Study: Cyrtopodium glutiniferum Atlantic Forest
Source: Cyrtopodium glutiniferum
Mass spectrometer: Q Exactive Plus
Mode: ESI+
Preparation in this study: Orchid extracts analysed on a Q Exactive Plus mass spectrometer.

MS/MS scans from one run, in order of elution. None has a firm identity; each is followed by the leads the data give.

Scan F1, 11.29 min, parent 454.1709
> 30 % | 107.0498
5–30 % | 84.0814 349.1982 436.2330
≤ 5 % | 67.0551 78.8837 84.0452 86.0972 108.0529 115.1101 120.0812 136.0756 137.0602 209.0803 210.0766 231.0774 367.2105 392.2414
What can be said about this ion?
Ion formula probably C19H29NNaO10+. Another ion of the same compound would help confirm this.
Peak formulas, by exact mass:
  107.0498: C7H7O+
  86.0972: C5H12N+
  84.0814: C5H10N+

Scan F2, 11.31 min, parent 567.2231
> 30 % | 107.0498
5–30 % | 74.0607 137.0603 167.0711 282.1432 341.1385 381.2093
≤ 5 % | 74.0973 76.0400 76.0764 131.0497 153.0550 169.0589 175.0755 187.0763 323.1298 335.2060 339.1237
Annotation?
By mass alone: 167.0711 C9H11O3+, 107.0498 C7H7O+, 74.0607 C3H8NO+.

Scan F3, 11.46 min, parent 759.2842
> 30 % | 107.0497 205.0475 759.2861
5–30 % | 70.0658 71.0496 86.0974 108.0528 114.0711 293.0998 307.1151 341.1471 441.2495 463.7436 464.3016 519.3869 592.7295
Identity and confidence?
By mass alone: 107.0497 C7H7O+, 71.0496 C4H7O+, 70.0658 C4H8N+.

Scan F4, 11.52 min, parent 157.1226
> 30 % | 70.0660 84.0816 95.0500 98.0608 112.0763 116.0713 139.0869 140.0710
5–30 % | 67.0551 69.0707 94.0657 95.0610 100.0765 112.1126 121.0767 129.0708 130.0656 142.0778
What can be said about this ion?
By mass alone: 112.1126 C7H14N+, 112.0763 C6H10NO+, 100.0765 C5H10NO+, 98.0608 C5H8NO+, 84.0816 C5H10N+, 69.0707 C5H9+.

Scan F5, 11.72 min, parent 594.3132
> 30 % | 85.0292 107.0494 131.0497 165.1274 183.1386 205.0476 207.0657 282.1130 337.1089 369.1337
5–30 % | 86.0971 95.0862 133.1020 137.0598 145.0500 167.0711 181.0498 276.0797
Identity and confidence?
Ion formula probably C27H48NO13+.
Peak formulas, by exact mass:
  282.1130: C17H16NO3+
  276.0797: C18H12O3+•
  207.0657: C11H11O4+
  183.1386: C11H19O2+
  181.0498: C9H9O4+
  167.0711: C9H11O3+
  165.1274: C11H17O+
  145.0500: C6H9O4+
  137.0598: C8H9O2+
  133.1020: C10H13+
  131.0497: C9H7O+
  107.0494: C7H7O+
  95.0862: C7H11+
  85.0292: C4H5O2+

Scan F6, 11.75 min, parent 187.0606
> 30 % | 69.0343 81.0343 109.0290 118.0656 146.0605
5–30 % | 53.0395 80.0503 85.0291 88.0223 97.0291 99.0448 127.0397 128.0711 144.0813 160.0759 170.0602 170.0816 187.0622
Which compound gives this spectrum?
The ion is C8H11O5+. A better scan would help confirm this.

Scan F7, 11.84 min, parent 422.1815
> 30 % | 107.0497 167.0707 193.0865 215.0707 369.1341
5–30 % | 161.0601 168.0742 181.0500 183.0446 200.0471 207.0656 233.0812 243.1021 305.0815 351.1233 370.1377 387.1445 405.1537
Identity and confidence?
Ion C21H28NO8+, likely [M+NH4]+ of C21H24O8; structure open.
Peak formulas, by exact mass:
  305.0815: C19H13O4+
  243.1021: C15H15O3+
  233.0812: C13H13O4+
  215.0707: C13H11O3+
  207.0656: C11H11O4+
  200.0471: C12H8O3+•
  193.0865: C11H13O3+
  183.0446: C12H7O2+
  181.0500: C9H9O4+
  167.0707: C9H11O3+
  161.0601: C10H9O2+
  107.0497: C7H7O+

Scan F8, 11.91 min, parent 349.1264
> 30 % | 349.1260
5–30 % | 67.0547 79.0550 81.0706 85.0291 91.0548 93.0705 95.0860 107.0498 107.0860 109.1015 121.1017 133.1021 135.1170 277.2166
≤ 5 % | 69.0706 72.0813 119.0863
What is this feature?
Ion C16H22NaO7+, likely [M+Na]+ of C16H22O7; structure open. Another ion of the same compound would help confirm this.
Peak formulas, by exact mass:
  349.1260: C16H22NaO7+ precursor
  135.1170: C10H15+
  133.1021: C10H13+
  121.1017: C9H13+
  119.0863: C9H11+
  109.1015: C8H13+
  107.0860: C8H11+
  107.0498: C7H7O+
  95.0860: C7H11+
  93.0705: C7H9+
  91.0548: C7H7+
  85.0291: C4H5O2+
  81.0706: C6H9+
  79.0550: C6H7+
  69.0706: C5H9+
  67.0547: C5H7+

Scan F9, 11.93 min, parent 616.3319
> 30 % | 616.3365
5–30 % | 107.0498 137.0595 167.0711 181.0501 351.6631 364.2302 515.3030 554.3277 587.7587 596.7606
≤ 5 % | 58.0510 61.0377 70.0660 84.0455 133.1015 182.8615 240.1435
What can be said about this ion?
By mass alone: 133.1015 C10H13+, 107.0498 C7H7O+, 70.0660 C4H8N+.

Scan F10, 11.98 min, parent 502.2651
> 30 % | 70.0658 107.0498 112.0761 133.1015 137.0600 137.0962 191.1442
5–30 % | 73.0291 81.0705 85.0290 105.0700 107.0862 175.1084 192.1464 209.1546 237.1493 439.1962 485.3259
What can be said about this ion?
Ion formula probably C24H40NO10+.
Peak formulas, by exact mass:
  237.1493: C14H21O3+
  209.1546: C13H21O2+
  191.1442: C13H19O+
  137.0962: C9H13O+
  137.0600: C8H9O2+
  133.1015: C10H13+
  107.0862: C8H11+
  107.0498: C7H7O+
  105.0700: C8H9+
  85.0290: C4H5O2+
  81.0705: C6H9+
  73.0291: C3H5O2+

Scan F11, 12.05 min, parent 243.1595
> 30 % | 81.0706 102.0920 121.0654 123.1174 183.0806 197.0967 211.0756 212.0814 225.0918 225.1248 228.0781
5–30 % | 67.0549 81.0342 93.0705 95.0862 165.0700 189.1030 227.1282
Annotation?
The ion is C13H23O4+. Another ion of the same compound would help confirm this.

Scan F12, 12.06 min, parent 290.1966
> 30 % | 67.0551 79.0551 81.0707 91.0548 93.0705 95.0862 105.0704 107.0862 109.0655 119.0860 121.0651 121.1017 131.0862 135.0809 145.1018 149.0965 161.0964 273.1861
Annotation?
Ion formula probably C14H28NO5+. Another ion of the same compound would help confirm this.
Peak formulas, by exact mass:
  161.0964: C11H13O+
  149.0965: C10H13O+
  145.1018: C11H13+
  135.0809: C9H11O+
  131.0862: C10H11+
  121.1017: C9H13+
  121.0651: C8H9O+
  119.0860: C9H11+
  109.0655: C7H9O+
  107.0862: C8H11+
  105.0704: C8H9+
  95.0862: C7H11+
  93.0705: C7H9+
  91.0548: C7H7+
  81.0707: C6H9+
  79.0551: C6H7+
  67.0551: C5H7+

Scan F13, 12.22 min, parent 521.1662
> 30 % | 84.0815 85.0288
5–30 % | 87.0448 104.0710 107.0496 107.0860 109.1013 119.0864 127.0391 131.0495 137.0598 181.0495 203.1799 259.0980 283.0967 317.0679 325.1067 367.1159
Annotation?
By mass alone: 131.0495 C9H7O+, 119.0864 C9H11+, 109.1013 C8H13+, 107.0860 C8H11+, 107.0496 C7H7O+, 104.0710 C4H10NO2+, 87.0448 C4H7O2+, 85.0288 C4H5O2+, 84.0815 C5H10N+.

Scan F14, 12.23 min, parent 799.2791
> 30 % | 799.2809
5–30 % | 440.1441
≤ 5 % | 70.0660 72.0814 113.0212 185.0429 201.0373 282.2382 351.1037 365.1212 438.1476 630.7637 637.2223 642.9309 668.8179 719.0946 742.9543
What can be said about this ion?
By mass alone: 72.0814 C4H10N+, 70.0660 C4H8N+.

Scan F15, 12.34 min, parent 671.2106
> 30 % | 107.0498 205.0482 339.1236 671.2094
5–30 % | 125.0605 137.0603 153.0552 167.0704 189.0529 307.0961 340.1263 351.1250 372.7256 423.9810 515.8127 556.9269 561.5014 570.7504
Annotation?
Formula candidates: C27H40N2NaO14S+ (score 0.66, explains 75%). If right, neutral C27H40N2O14S, [M+Na]+. Assuming C27H40N2NaO14S+: fragments: 423.9810 C10H11NNaO14S+, 205.0482 C9H10NaO4+, 189.0529 C9H10NaO3+, 167.0704 C9H11O3+, 153.0552 C8H9O3+, 137.0603 C8H9O2+, 125.0605 C7H9O2+, 107.0498 C7H7O+.

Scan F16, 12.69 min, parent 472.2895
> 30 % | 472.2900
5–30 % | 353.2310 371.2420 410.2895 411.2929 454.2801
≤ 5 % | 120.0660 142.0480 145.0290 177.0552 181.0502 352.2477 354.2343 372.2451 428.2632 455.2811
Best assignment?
Ion C22H43NNaO8+, likely [M+Na]+ of C22H43NO8; structure open.
Peak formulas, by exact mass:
  472.2900: C22H43NNaO8+ precursor
  454.2801: C22H41NNaO7+ (H2O lost)
  428.2632: C20H39NNaO7+ (C2H4O lost)
  410.2895: C21H41NNaO5+ (CH2O3 lost)
  371.2420: C18H36NaO6+
  353.2310: C18H34NaO5+
  181.0502: C9H9O4+
  177.0552: C10H9O3+
  142.0480: C4H9NNaO3+

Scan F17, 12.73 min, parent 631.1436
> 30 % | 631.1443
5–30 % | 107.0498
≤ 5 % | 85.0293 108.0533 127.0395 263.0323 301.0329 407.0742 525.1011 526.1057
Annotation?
By mass alone: 127.0395 C6H7O3+, 107.0498 C7H7O+, 85.0293 C4H5O2+.

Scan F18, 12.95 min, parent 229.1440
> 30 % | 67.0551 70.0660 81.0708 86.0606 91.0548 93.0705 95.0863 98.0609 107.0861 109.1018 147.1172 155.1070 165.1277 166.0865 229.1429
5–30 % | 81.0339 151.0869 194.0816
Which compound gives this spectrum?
Neutral losses: CH2O2 + H2O to 165.1277. By mass alone: 109.1018 C8H13+, 107.0861 C8H11+, 95.0863 C7H11+, 93.0705 C7H9+, 81.0708 C6H9+, 81.0339 C5H5O+, 70.0660 C4H8N+.

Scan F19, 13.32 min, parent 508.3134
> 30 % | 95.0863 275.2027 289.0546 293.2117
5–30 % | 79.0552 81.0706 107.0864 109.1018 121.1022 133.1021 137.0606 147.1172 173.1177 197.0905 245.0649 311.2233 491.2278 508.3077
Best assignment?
By mass alone: 173.1177 C9H17O3+, 147.1172 C11H15+, 137.0606 C8H9O2+, 133.1021 C10H13+, 121.1022 C9H13+, 109.1018 C8H13+, 107.0864 C8H11+, 95.0863 C7H11+, 81.0706 C6H9+.

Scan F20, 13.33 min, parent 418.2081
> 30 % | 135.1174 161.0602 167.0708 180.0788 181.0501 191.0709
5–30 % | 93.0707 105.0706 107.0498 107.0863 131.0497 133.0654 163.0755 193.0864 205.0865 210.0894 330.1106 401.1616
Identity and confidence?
Ion formula probably C19H32NO9+.
Peak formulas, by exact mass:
  210.0894: C11H14O4+•
  205.0865: C12H13O3+
  193.0864: C11H13O3+
  191.0709: C11H11O3+
  181.0501: C9H9O4+
  180.0788: C10H12O3+•
  167.0708: C9H11O3+
  163.0755: C10H11O2+
  161.0602: C10H9O2+
  135.1174: C10H15+
  133.0654: C9H9O+
  131.0497: C9H7O+
  107.0863: C8H11+
  107.0498: C7H7O+
  105.0706: C8H9+
  93.0707: C7H9+

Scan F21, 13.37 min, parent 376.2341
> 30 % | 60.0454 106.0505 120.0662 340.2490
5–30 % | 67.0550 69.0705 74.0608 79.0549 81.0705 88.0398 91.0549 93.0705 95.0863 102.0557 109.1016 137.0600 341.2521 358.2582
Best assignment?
By mass alone: 120.0662 C4H10NO3+, 109.1016 C8H13+, 106.0505 C3H8NO3+, 102.0557 C4H8NO2+, 95.0863 C7H11+, 93.0705 C7H9+, 91.0549 C7H7+, 88.0398 C3H6NO2+, 81.0705 C6H9+, 79.0549 C6H7+, 74.0608 C3H8NO+, 69.0705 C5H9+, 67.0550 C5H7+.

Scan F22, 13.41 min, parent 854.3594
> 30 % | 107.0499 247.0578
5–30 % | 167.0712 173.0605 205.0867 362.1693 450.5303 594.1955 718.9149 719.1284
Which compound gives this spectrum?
Ion formula probably C44H56NO16+. Another ion of the same compound would help confirm this.
Peak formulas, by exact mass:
  362.1693: C27H22O+•
  205.0867: C12H13O3+
  173.0605: C11H9O2+
  167.0712: C9H11O3+
  107.0499: C7H7O+

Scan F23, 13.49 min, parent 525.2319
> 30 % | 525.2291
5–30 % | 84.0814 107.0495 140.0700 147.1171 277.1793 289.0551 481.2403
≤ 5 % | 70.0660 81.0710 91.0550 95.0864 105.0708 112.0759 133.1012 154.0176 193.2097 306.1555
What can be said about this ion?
By mass alone: 112.0759 C6H10NO+, 107.0495 C7H7O+, 105.0708 C8H9+, 95.0864 C7H11+, 91.0550 C7H7+, 84.0814 C5H10N+, 70.0660 C4H8N+.

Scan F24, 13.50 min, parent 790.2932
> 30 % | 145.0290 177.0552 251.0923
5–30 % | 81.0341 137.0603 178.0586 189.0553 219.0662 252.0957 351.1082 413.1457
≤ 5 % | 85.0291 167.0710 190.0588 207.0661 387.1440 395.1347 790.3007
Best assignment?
Ion C38H48NO17+, likely [M+NH4]+ of C38H44O17; structure open.
Peak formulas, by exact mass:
  790.3007: C38H48NO17+ precursor
  413.1457: C19H25O10+
  395.1347: C19H23O9+
  251.0923: C13H15O5+
  219.0662: C12H11O4+
  207.0661: C11H11O4+
  189.0553: C11H9O3+
  177.0552: C10H9O3+
  145.0290: C9H5O2+
  137.0603: C8H9O2+
  81.0341: C5H5O+

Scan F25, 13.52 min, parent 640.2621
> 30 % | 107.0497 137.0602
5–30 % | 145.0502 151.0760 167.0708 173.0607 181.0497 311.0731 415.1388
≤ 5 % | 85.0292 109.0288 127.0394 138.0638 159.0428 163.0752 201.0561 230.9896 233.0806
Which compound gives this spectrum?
Ion C30H42NO14+, likely [M+NH4]+ of C30H38O14; structure open. Another ion of the same compound would help confirm this.
Peak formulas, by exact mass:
  181.0497: C9H9O4+
  173.0607: C11H9O2+
  167.0708: C9H11O3+
  151.0760: C9H11O2+
  145.0502: C6H9O4+
  137.0602: C8H9O2+
  127.0394: C6H7O3+
  107.0497: C7H7O+
  85.0292: C4H5O2+
